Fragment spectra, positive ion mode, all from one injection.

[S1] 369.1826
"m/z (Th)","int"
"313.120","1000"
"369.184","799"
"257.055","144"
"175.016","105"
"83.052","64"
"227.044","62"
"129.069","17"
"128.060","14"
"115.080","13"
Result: Precursor loses C4H8 to 313.120. Ion formula probably C21H25N2O4+. (p = 0.73). RT = 47 s

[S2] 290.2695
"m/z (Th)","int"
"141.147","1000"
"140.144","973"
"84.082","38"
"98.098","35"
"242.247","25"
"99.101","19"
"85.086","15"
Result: Ion formula probably C16H36NO3+. RT = 50 s

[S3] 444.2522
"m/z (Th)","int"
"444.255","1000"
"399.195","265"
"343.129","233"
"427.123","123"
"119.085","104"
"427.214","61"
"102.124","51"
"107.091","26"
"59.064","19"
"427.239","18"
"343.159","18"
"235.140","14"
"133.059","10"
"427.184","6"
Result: Precursor loses C2H7N to 399.195. Small ions: 119.085 C9H11+. RT = 55 s

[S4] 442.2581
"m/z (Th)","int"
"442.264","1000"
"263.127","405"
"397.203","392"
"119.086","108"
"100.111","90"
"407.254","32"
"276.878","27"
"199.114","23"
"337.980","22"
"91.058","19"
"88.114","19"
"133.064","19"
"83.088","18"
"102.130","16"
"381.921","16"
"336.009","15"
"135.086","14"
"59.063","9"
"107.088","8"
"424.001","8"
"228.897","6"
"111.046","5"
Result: Precursor loses C2H7N to 397.203. Small ions: 119.086 C9H11+. Formula candidates: C26H36NO5+ (44% of fragment height). RT = 58 s

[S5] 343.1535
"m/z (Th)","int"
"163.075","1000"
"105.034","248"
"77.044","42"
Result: Fragments: 163.075 C10H11O2+, 105.034 C7H5O+. Tentatively Di(propylene glycol) dibenzoate, CC(COCC(C)OC(=O)c1ccccc1)OC(=O)c1ccccc1 (C20H22O5, [M+H]+). Likely class: Benzene and substituted derivatives. (p = 0.69). RT = 59 s.
Possible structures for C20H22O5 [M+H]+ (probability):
  0.69 Di(propylene glycol) dibenzoate, CC(COCC(C)OC(=O)c1ccccc1)OC(=O)c1ccccc1
  0.09 2-(2-benzoyloxypropoxy)propyl benzoate, CC(COC(=O)c1ccccc1)OCC(C)OC(=O)c1ccccc1
  0.08 3-(3-benzoyloxypropoxy)propyl benzoate, O=C(OCCCOCCCOC(=O)c1ccccc1)c1ccccc1
  0.08 2-(1-benzoyloxypropan-2-yloxy)propyl benzoate, CC(COC(=O)c1ccccc1)OC(C)COC(=O)c1ccccc1
  0.06 not listed

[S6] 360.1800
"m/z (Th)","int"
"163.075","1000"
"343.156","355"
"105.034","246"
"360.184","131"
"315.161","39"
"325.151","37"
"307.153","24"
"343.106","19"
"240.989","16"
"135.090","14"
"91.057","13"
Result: Tentatively Di(propylene glycol) dibenzoate, CC(COCC(C)OC(=O)c1ccccc1)OC(=O)c1ccccc1 or a related isomer (C20H22O5, [M+NH4]+). (p = 0.58). RT = 60 s.
Possible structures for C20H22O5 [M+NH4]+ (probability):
  0.40 Di(propylene glycol) dibenzoate, CC(COCC(C)OC(=O)c1ccccc1)OC(=O)c1ccccc1
  0.08 3-(3-benzoyloxypropoxy)propyl benzoate, O=C(OCCCOCCCOC(=O)c1ccccc1)c1ccccc1
  0.04 2-(2-benzoyloxypropoxy)propyl benzoate, CC(COC(=O)c1ccccc1)OCC(C)OC(=O)c1ccccc1
  0.03 2-(1-benzoyloxypropan-2-yloxy)propyl benzoate, CC(COC(=O)c1ccccc1)OC(C)COC(=O)c1ccccc1
  0.45 not listed

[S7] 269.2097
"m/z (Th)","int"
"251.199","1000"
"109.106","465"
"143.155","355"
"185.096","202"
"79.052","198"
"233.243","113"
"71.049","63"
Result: Precursor loses H2O to 251.199. Ion formula probably C16H29O3+. This ion alone may not settle the call. RT = 61 s

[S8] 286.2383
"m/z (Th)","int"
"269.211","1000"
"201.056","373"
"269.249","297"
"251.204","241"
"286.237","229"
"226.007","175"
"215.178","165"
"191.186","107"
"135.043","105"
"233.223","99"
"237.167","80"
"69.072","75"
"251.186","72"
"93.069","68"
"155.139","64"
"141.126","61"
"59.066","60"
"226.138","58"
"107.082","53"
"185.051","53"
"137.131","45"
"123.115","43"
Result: Precursor loses NH3 to 269.211. Ion formula probably C16H32NO3+. RT = 62 s

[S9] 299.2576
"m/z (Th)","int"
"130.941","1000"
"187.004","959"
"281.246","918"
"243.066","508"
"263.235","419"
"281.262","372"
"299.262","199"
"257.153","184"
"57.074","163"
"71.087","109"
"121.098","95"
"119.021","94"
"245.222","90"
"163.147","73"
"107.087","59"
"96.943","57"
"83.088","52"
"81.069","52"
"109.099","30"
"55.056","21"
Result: Ion formula C18H35O3+; adduct and structure open. This scan alone may not settle the call. RT = 62 s

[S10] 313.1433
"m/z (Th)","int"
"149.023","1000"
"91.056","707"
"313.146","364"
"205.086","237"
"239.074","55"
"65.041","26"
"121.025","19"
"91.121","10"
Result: [M+H]+ of C19H20O4; probably Benzyl butyl phthalate, CCCCOC(=O)c1ccccc1C(=O)OCc1ccccc1 or a near isomer. (p = 0.81). RT = 65 s.
Possible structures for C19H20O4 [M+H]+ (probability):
  0.45 Benzyl butyl phthalate, CCCCOC(=O)c1ccccc1C(=O)OCc1ccccc1
  0.55 not listed

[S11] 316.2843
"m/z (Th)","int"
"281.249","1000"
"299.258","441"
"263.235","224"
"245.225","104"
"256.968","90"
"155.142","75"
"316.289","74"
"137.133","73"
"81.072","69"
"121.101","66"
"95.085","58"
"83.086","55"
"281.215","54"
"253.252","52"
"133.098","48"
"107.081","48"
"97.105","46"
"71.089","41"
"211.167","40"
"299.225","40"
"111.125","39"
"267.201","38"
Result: Precursor loses NH3 to 299.258, H2O + NH3 to 281.249. Ion formula probably C18H38NO3+. This ion alone may not settle the call. (p = 0.85). RT = 65 s

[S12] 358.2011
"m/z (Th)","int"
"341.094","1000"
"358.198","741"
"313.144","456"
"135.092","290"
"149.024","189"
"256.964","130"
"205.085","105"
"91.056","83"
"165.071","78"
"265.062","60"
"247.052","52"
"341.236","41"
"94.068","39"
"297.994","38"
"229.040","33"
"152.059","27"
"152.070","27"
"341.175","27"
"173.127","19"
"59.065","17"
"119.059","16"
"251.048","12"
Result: Precursor loses C2H7N to 313.144. Small ions: 135.092 C8H11N2+. RT = 65 s

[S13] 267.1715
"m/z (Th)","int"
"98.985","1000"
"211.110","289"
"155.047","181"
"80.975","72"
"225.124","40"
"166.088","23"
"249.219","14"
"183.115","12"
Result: Precursor loses C4H8 to 211.110. Formula candidates: C12H28O4P+ (81% of fragment height); C17H24NaO+ (81% of fragment height). Top candidate: [M+H]+ of C12H27O4P. Under C12H28O4P+: fragments: 225.124 C9H22O4P+, 211.110 C8H20O4P+, 155.047 C4H12O4P+, 98.985 H4O4P+. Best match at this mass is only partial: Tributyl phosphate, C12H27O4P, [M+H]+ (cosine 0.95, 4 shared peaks). RT = 67 s

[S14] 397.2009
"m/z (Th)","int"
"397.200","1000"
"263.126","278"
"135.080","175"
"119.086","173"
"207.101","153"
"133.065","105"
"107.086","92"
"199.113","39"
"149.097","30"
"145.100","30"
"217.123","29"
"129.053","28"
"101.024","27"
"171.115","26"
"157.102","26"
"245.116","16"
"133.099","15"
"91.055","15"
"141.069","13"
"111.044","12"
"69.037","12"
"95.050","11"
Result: Ion formula probably C24H29O5+. (p = 0.58). RT = 68 s.
Possible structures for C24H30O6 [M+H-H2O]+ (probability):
  0.10 Dimethyldibenzylidene sorbitol, Cc1ccc(C2OC3COC(c4ccc(C)c(C)c4)OC3C(C(O)CO)O2)cc1C
  0.03 Cc1cc(C)cc(C2OC3COC(c4cc(C)cc(C)c4)OC3C(C(O)CO)O2)c1
  0.87 not listed

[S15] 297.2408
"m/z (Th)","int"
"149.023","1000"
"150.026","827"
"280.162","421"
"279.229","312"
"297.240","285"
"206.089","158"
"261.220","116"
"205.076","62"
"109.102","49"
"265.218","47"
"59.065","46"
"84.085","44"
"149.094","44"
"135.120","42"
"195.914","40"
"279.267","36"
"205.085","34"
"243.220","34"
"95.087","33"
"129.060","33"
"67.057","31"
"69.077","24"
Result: Precursor loses 2 H2O to 261.220. Ion formula probably C18H33O3+. This scan alone may not settle the call. RT = 69 s

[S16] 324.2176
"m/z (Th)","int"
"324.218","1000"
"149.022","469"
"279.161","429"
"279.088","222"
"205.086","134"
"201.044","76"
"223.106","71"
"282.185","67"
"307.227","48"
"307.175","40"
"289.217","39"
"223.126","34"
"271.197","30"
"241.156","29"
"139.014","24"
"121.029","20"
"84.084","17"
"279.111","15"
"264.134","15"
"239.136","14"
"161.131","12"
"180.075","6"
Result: Precursor loses C2H7N to 279.161. Ion formula probably C18H30NO4+. This spectrum alone may not be enough to confirm it. RT = 70 s

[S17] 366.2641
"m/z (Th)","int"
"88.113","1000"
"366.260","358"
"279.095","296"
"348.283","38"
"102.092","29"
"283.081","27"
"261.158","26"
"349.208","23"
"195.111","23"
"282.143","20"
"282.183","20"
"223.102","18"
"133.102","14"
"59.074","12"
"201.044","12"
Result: Small ions: 88.113 C5H14N+. Formula candidates: C21H36NO4+ (47% of fragment height). RT = 70 s

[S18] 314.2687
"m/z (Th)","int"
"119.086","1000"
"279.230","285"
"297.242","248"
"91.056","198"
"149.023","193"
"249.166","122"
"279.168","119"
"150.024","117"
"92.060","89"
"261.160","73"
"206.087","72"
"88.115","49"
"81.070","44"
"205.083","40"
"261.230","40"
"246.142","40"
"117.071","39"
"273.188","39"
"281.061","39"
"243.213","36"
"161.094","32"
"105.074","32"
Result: Precursor loses NH3 to 297.242. Ion formula C18H36NO3+; adduct and structure open. This scan alone may not settle the call. (p = 0.90). RT = 72 s.
Possible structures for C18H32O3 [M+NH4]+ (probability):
  0.05 3-oxo-2-pentyl-cyclopentaneoctanoic acid, CCCCCC1C(=O)CCC1CCCCCCCC(=O)O
  0.03 Rhizobialide, CCCCCCC(=O)CCCCCCCC1CCC(=O)O1
  0.92 not listed

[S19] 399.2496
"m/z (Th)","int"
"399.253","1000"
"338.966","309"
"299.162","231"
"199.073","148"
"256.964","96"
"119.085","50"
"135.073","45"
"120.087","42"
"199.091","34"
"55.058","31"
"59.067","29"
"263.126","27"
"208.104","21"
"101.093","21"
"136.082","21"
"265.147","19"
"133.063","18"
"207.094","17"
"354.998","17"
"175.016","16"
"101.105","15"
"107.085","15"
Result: Ion formula C18H40O7P+; adduct and structure open. RT = 73 s

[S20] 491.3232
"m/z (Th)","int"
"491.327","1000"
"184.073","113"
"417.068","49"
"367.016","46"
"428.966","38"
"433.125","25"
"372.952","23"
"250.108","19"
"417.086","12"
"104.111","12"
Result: A weak lead: SM 19:2;O2, C24H47N2O6P, [M+H]+. RT = 74 s

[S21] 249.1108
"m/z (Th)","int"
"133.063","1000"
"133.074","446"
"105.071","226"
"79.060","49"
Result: Ion formula C14H17O4+; adduct and structure open. This scan alone may not settle the call. Much of the strong signal is not assigned to this ion. RT = 74 s

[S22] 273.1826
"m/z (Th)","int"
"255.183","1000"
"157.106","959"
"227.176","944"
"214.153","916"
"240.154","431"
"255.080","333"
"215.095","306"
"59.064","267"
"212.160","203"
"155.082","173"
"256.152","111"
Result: Ion formula probably C18H25O2+. This scan alone may not settle the call. RT = 75 s

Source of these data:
Source: Homo sapiens
Time: 7 days
Method: positive ion mode
Material: white adipose tissue
Dose: 1 uM
Project: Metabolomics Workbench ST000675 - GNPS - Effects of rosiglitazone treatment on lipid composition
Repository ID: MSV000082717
